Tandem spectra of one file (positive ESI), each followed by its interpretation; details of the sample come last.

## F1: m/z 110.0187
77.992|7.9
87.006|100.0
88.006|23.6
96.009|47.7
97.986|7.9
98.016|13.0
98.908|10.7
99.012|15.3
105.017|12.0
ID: Likely magnesium adduct ion: MgC2H7O2Na+. Estimated probability 0.81. RT 380 s.

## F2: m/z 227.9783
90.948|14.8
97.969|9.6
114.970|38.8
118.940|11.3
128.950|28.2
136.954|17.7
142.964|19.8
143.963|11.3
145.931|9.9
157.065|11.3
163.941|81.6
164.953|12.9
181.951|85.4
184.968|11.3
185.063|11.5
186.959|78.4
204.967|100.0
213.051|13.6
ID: Reads as inorganic or metal-containing ion. Estimated probability 0.65. RT 900 s.

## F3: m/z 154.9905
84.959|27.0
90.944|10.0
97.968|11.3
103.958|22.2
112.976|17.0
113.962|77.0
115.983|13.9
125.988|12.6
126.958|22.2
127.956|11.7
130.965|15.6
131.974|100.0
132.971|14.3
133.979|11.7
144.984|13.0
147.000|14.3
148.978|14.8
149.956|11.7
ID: Reads as inorganic or metal-containing ion. Estimated probability 0.65. RT 896 s.

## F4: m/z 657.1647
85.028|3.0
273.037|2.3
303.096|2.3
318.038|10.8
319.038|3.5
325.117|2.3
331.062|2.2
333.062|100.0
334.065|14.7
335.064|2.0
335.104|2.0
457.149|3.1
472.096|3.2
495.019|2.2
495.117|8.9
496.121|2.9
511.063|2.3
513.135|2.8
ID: [M+H]+ of C28H32O18; a weak lead is COc1c(OC2OC(CO)C(O)C(O)C2O)cc2oc(-c3ccc(O)c(O)c3)c(OC3OC(CO)C(O)C(O)C3O)c(=O)c2c1O or something close to it. Likely class: Flavonoids. Estimated probability 0.52. RT 121 s.
Assigned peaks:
  318.038: C15H10O8+•
  333.062: C16H13O8+

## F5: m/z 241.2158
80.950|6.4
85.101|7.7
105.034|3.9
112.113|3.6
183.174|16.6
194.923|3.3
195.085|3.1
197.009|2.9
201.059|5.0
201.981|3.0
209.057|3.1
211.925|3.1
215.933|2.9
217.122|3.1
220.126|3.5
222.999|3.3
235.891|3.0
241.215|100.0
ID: Fragments with one fitting formula: 85.101 C6H13+. RT 537 s.

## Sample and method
Organism or sample type: Citrus sinensis
Acquired on: maXis 4G
Preparation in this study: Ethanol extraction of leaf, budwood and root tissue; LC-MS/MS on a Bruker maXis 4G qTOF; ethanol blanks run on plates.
Setting: orchard grove
Disease rating: 3
Strain: Valencia scion
Material: Leaf
Genotype: rootstock Swingle
Health: Sick
Extract: ethanol
Dataset: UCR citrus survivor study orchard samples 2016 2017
